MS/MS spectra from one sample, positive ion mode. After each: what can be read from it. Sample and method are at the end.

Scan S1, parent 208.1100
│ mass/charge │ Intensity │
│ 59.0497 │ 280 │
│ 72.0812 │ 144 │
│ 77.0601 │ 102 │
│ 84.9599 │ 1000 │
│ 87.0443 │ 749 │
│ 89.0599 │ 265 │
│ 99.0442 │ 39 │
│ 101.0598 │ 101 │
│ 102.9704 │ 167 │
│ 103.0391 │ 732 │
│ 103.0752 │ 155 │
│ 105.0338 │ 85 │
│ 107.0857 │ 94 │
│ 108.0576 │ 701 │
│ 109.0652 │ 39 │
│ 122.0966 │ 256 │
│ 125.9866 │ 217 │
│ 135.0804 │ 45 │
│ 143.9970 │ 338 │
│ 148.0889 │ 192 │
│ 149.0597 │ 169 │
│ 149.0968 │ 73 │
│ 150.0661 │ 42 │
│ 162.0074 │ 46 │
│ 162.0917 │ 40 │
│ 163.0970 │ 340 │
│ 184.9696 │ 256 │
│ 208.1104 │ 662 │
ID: Neutral losses: C2H4O2 to 148.0889. Fragments with one fitting formula: 149.0968 C10H13O+, 122.0966 C8H12N+, 107.0857 C8H11+, 89.0599 C4H9O2+, 87.0443 C4H7O2+, 77.0601 C3H9O2+, 72.0812 C4H10N+, 59.0497 C3H7O+. Formula: undetermined. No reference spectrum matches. Elutes at 39 s.

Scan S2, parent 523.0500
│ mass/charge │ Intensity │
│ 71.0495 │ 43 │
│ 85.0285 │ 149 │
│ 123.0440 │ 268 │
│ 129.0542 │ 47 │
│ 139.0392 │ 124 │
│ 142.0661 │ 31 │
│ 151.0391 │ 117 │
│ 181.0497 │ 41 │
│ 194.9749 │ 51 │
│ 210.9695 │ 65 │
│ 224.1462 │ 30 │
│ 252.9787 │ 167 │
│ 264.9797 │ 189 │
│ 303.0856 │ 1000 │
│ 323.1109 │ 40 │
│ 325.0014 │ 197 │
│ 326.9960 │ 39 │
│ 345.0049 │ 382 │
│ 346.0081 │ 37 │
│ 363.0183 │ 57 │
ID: Fragments with one fitting formula: 85.0285 C4H5O2+. Ranked ion formulas (unconfirmed): C20H20NaO13S+, score 0.09. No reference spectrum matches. Elutes at 89 s.

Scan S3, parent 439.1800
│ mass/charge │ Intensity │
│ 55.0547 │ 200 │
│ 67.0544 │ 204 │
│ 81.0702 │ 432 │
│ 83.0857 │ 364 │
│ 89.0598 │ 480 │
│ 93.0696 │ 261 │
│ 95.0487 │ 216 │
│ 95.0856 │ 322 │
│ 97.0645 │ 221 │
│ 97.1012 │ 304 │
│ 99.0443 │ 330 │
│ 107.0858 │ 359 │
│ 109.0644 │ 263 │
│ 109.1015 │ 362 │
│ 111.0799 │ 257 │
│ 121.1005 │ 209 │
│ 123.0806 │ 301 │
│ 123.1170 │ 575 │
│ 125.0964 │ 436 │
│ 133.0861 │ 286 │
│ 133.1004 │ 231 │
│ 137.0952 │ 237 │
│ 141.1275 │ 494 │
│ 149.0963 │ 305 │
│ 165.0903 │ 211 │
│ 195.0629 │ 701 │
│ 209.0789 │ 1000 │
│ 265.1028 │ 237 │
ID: Fragments with one fitting formula: 123.1170 C9H15+, 121.1005 C9H13+, 109.1015 C8H13+, 107.0858 C8H11+, 99.0443 C5H7O2+, 97.1012 C7H13+, 95.0856 C7H11+, 93.0696 C7H9+, 89.0598 C4H9O2+, 83.0857 C6H11+, 81.0702 C6H9+, 67.0544 C5H7+, 55.0547 C4H7+. Formula: undetermined. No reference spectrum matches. Elutes at 167 s.

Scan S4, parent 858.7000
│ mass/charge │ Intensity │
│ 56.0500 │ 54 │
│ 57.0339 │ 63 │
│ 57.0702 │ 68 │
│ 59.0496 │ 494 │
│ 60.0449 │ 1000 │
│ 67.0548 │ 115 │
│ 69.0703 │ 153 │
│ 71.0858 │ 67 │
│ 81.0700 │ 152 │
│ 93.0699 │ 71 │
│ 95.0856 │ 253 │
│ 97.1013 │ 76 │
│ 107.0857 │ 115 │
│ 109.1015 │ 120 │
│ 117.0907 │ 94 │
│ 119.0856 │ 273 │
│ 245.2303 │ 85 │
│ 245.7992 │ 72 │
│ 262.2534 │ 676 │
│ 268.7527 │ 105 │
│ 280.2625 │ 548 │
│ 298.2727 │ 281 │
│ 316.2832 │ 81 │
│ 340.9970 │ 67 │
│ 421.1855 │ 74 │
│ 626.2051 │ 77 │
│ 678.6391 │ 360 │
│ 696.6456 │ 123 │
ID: Best ion formula, uncertain: C49H96NO10+. (p = 0.51). Elutes at 379 s.
Annotated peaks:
- 696.6456 C47H84O3+•
- 678.6391 C43H84NO4+
- 316.2832 C18H38NO3+
- 298.2727 C18H36NO2+
- 280.2625 C18H34NO+
- 262.2534 C18H32N+
- 119.0856 C9H11+
- 117.0907 C6H13O2+
- 109.1015 C8H13+
- 107.0857 C8H11+
- 97.1013 C7H13+
- 95.0856 C7H11+
- 93.0699 C7H9+
- 81.0700 C6H9+
- 71.0858 C5H11+
- 69.0703 C5H9+
- 67.0548 C5H7+
- 60.0449 C2H6NO+
- 59.0496 C3H7O+
- 57.0702 C4H9+
- 57.0339 C3H5O+
- 56.0500 C3H6N+

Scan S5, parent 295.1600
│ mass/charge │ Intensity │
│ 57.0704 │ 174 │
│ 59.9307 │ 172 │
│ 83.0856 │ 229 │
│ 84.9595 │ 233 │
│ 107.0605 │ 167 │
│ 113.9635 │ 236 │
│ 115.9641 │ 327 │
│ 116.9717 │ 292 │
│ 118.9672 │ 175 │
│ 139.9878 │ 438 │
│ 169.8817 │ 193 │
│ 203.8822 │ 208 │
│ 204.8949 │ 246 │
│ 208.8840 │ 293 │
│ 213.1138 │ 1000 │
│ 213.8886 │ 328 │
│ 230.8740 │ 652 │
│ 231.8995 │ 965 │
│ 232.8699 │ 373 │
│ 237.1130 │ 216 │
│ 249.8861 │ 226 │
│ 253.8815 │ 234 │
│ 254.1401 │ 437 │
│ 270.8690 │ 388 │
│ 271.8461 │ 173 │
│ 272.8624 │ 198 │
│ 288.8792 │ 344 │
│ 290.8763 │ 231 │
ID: Fragments with one fitting formula: 107.0605 C6H7N2+, 83.0856 C6H11+, 57.0704 C4H9+. Formula: undetermined. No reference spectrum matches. Elutes at 464 s.

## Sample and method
Sample origin: Homo sapiens
Instrument: Q Exactive
Material: feces
Time: day 1
Method: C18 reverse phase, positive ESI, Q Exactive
Extract: ethanol-water (9:1)
Tags: SEED, untargeted metabolomics, fecal
